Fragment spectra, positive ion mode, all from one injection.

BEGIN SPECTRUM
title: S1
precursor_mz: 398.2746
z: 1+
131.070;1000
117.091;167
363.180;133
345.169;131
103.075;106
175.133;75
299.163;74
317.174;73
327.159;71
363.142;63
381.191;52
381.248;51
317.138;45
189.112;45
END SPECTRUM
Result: C18H40NO8+; most likely C18H36O8 as [M+NH4]+. No structure assigned. A better scan would help confirm this. (p = 0.79). tR 376 s.
Candidates for C18H36O8 [M+NH4]+, with the chance of each: CC(O)COC(C)COC(C)COC(C)COC(C)COC(C)C(=O)O (in silico): 0.11 | CC(O)COC(C)COC(C)COC(C)C(=O)OC(C)COC(C)CO: 0.03 | not listed: 0.86
Assigned peaks: 103.075 C5H11O2+ | 117.091 C6H13O2+ | 131.070 C6H11O3+ | 175.133 C9H19O3+ | 189.112 C9H17O4+ | 381.248 C18H37O8+

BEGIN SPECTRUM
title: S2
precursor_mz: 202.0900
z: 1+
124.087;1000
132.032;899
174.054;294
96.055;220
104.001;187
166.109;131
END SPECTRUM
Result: By mass alone: 124.087 C6H10N3+. tR 376 s.

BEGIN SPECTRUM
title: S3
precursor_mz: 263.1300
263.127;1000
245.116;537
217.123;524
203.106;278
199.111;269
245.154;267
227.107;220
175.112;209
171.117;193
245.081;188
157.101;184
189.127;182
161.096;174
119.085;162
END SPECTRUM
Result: By mass alone: 171.117 C13H15+, 157.101 C12H13+, 119.085 C9H11+. tR 379 s.

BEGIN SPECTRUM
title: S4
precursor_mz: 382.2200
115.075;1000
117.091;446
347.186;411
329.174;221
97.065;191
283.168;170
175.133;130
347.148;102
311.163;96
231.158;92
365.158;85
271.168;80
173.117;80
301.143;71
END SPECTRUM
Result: By mass alone: 173.117 C9H17O3+, 117.091 C6H13O2+, 115.075 C6H11O2+, 97.065 C6H9O+. tR 380 s.

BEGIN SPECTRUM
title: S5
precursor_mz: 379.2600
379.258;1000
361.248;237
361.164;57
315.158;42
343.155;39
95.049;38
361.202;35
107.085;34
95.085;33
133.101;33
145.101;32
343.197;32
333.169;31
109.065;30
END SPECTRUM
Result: Best ion formula, uncertain: C21H35N2O4+. (p = 0.59). tR 384 s.
Assigned peaks: 95.049 C6H7O+ | 95.085 C7H11+ | 107.085 C8H11+ | 109.065 C7H9O+ | 361.248 C21H33N2O3+ | 379.258 C21H35N2O4+ precursor

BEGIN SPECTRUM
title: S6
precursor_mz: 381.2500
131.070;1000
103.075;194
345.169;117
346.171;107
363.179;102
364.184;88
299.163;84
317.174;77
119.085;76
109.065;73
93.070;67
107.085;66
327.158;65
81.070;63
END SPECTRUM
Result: By mass alone: 131.070 C6H11O3+, 119.085 C9H11+, 109.065 C7H9O+, 107.085 C8H11+, 103.075 C5H11O2+, 93.070 C7H9+, 81.070 C6H9+. tR 384 s.

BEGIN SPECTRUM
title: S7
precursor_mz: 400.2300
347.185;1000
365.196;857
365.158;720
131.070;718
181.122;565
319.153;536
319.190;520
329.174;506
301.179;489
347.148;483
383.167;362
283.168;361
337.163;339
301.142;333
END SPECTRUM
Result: By mass alone: 131.070 C6H11O3+. tR 385 s.

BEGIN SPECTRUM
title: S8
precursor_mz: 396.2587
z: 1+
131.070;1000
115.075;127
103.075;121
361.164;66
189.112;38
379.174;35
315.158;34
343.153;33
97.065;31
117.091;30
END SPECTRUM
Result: Best ion formula, uncertain: C18H38NO8+. (p = 0.53). tR 390 s.
Assigned peaks: 103.075 C5H11O2+ | 115.075 C6H11O2+ | 131.070 C6H11O3+

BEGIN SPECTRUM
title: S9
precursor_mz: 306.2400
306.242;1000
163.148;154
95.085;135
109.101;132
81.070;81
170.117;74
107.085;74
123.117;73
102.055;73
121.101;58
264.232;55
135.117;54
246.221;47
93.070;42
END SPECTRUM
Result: Best ion formula, uncertain: C19H32NO2+. (p = 0.80). tR 391 s.
Assigned peaks: 81.070 C6H9+ | 93.070 C7H9+ | 95.085 C7H11+ | 102.055 C4H8NO2+ | 107.085 C8H11+ | 109.101 C8H13+ | 123.117 C9H15+ | 135.117 C10H15+ | 163.148 C12H19+ | 170.117 C9H16NO2+ | 246.221 C17H28N+ | 264.232 C17H30NO+ | 306.242 C19H32NO2+ precursor

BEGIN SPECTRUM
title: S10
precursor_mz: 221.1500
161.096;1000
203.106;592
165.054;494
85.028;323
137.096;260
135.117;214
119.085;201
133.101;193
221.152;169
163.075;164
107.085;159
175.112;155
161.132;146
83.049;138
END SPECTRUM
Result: C12H22NaO2+; most likely C12H22O2 as [M+Na]+. No structure assigned. tR 393 s.

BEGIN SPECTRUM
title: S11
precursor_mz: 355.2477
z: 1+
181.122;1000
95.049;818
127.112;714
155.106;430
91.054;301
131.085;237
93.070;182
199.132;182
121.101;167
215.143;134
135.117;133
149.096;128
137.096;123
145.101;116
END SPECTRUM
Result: Best ion formula, uncertain: C20H35O5+. (p = 0.59). tR 395 s.
Assigned peaks: 91.054 C7H7+ | 93.070 C7H9+ | 95.049 C6H7O+ | 127.112 C8H15O+ | 131.085 C10H11+ | 135.117 C10H15+ | 137.096 C9H13O+ | 149.096 C10H13O+ | 155.106 C9H15O2+ | 181.122 C11H17O2+ | 199.132 C11H19O3+

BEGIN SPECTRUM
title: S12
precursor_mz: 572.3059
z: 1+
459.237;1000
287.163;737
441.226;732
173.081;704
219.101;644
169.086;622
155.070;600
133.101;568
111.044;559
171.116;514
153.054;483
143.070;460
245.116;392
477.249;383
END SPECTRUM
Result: C28H46NO11+; most likely C28H42O11 as [M+NH4]+. No structure assigned. (p = 0.88). tR 396 s.
Assigned peaks: 111.044 C6H7O2+ | 143.070 C7H11O3+ | 153.054 C8H9O3+ | 155.070 C8H11O3+ | 169.086 C9H13O3+ | 171.116 C13H15+ | 173.081 C8H13O4+ | 219.101 C13H15O3+ | 245.116 C15H17O3+ | 287.163 C18H23O3+ | 441.226 C26H33O6+ | 459.237 C26H35O7+ | 477.249 C26H37O8+

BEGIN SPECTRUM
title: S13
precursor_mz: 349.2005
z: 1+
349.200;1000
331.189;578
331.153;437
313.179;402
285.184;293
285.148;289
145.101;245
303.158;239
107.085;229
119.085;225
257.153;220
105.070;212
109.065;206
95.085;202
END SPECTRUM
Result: C20H29O5+; most likely C20H28O5 as [M+H]+. No structure assigned. (p = 0.86). tR 399 s.
Assigned peaks: 95.085 C7H11+ | 105.070 C8H9+ | 107.085 C8H11+ | 109.065 C7H9O+ | 119.085 C9H11+ | 257.153 C17H21O2+ | 285.148 C18H21O3+ | 285.184 C19H25O2+ | 303.158 C18H23O4+ | 313.179 C20H25O3+ | 331.189 C20H27O4+ | 349.200 C20H29O5+ precursor

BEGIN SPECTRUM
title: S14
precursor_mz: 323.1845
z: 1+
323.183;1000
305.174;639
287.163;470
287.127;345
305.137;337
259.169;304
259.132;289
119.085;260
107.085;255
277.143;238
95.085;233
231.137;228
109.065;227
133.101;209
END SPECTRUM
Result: Losses from the precursor: H2O to 305.174, 2 H2O to 287.163, C2H6O to 277.143, CH2O2 + H2O to 259.169. By mass alone: 119.085 C9H11+, 109.065 C7H9O+, 107.085 C8H11+, 95.085 C7H11+. tR 399 s.

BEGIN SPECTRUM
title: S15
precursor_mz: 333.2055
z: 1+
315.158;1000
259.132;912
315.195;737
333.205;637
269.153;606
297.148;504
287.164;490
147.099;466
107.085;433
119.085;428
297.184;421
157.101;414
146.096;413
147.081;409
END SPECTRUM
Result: The ion is C20H29O4+. (p = 1.00). tR 400 s.
Assigned peaks: 107.085 C8H11+ | 119.085 C9H11+ | 147.081 C10H11O+ | 157.101 C12H13+ | 259.132 C16H19O3+ | 269.153 C18H21O2+ | 287.164 C18H23O3+ | 297.184 C20H25O2+ | 315.195 C20H27O3+ | 333.205 C20H29O4+ precursor

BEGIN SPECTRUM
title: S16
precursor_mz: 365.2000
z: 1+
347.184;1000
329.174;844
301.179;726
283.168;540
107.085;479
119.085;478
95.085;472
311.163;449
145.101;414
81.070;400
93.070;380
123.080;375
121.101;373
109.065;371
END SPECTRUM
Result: Probably not a sample metabolite as such: calcium adduct ion, CaC16H36NO3Cl+. A better scan would help confirm this. (p = 0.64). tR 401 s.

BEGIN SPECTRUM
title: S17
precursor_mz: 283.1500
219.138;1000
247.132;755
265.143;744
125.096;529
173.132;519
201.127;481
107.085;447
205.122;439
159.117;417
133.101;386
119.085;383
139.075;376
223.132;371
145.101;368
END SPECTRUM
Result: By mass alone: 173.132 C13H17+, 125.096 C8H13O+, 119.085 C9H11+, 107.085 C8H11+. tR 403 s.

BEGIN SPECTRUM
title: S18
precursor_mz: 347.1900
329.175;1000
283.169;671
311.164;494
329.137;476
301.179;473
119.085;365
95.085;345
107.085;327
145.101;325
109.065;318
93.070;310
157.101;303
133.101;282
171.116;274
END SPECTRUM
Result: Probably not a sample metabolite as such: calcium adduct ion, CaC16H34NO2Cl+. (p = 0.64). tR 407 s.

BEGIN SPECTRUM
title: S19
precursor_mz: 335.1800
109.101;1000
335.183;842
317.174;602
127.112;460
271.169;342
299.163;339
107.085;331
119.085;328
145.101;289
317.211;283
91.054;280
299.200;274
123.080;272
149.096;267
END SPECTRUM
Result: By mass alone: 149.096 C10H13O+, 127.112 C8H15O+, 119.085 C9H11+, 109.101 C8H13+, 107.085 C8H11+, 91.054 C7H7+. tR 410 s.

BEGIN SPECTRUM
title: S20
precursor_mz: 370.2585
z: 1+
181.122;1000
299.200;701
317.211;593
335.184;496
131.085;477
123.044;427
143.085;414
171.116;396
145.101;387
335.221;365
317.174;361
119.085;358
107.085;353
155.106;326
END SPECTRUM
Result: C20H36NO5+; most likely C20H32O5 as [M+NH4]+. No structure assigned. (p = 0.81). tR 413 s.
Assigned peaks: 107.085 C8H11+ | 119.085 C9H11+ | 123.044 C7H7O2+ | 131.085 C10H11+ | 143.085 C11H11+ | 155.106 C9H15O2+ | 171.116 C13H15+ | 181.122 C11H17O2+ | 299.200 C20H27O2+ | 317.211 C20H29O3+ | 335.221 C20H31O4+

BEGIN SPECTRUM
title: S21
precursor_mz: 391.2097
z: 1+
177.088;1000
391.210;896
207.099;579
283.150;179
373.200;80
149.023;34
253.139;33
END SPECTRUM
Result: Best ion formula, uncertain: C22H31O6+. A better scan would help confirm this. Much of the strong signal is not assigned to this ion. tR 415 s.

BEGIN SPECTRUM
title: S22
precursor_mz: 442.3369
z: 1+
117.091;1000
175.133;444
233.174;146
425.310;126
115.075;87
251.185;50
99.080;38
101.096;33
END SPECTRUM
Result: Likely PPG (7), CC(O)COC(C)COC(C)COC(C)COC(C)COC(C)COC(C)CO (C21H44O8, [M+NH4]+). (p = 0.76). tR 419 s.
Candidates for C21H44O8 [M+NH4]+, with the chance of each: PPG (7), CC(O)COC(C)COC(C)COC(C)COC(C)COC(C)COC(C)CO: 0.76 | CC(O)COCC(C)OCC(C)OCC(C)OCC(C)OCC(C)OCC(C)O: 0.04 | not listed: 0.20
Assigned peaks: 115.075 C6H11O2+ | 117.091 C6H13O2+ | 175.133 C9H19O3+ | 233.174 C12H25O4+ | 251.185 C12H27O5+ | 425.310 C21H45O8+

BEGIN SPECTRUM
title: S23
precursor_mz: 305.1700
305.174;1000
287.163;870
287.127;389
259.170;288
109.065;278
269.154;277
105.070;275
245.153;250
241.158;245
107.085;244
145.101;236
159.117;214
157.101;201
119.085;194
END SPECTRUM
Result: By mass alone: 157.101 C12H13+, 119.085 C9H11+, 109.065 C7H9O+, 107.085 C8H11+, 105.070 C8H9+. tR 421 s.

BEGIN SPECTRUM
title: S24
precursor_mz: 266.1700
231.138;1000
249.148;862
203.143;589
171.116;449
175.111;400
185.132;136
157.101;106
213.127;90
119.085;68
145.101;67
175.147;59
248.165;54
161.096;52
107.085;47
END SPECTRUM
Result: By mass alone: 119.085 C9H11+. tR 422 s.

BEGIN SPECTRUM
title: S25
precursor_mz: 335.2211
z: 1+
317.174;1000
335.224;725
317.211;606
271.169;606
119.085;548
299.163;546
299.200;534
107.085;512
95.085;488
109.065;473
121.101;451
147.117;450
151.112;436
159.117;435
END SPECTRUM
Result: The ion is C20H31O4+. (p = 1.00). tR 423 s.
Assigned peaks: 95.085 C7H11+ | 107.085 C8H11+ | 109.065 C7H9O+ | 119.085 C9H11+ | 147.117 C11H15+ | 151.112 C10H15O+ | 271.169 C18H23O2+ | 299.200 C20H27O2+ | 317.211 C20H29O3+ | 335.224 C20H31O4+ precursor

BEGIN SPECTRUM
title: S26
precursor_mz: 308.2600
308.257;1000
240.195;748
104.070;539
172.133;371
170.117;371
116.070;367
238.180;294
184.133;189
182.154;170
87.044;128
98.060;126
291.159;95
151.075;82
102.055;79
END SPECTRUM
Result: By mass alone: 172.133 C9H18NO2+, 170.117 C9H16NO2+, 116.070 C5H10NO2+, 104.070 C4H10NO2+, 102.055 C4H8NO2+, 98.060 C5H8NO+, 87.044 C4H7O2+. tR 423 s.

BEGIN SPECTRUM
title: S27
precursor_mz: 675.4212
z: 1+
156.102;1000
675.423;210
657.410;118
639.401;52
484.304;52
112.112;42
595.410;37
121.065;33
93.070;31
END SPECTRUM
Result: Tentative formulas, best first: C37H59N2O9+ (score 0.55, explains 96%). If right, neutral C37H58N2O9, [M+H]+. Assuming C37H59N2O9+: peaks explained: 657.410 C37H57N2O8+, 639.401 C37H55N2O7+, 484.304 C29H42NO5+, 156.102 C8H14NO2+, 112.112 C7H14N+. Losses from the precursor: H2O to 657.410. tR 425 s.

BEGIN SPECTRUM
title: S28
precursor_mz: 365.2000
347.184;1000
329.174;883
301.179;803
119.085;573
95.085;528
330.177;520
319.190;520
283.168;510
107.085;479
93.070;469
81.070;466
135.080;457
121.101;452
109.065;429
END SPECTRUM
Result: Probably not a sample metabolite as such: calcium adduct ion, CaC16H36NO3Cl+. A better scan would help confirm this. (p = 0.65). tR 431 s.

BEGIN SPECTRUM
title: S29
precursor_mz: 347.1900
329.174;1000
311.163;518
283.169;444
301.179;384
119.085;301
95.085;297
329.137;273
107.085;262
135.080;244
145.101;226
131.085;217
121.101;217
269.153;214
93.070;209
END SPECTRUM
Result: Probably not a sample metabolite as such: calcium adduct ion, CaC16H34NO2Cl+. (p = 0.64). tR 432 s.
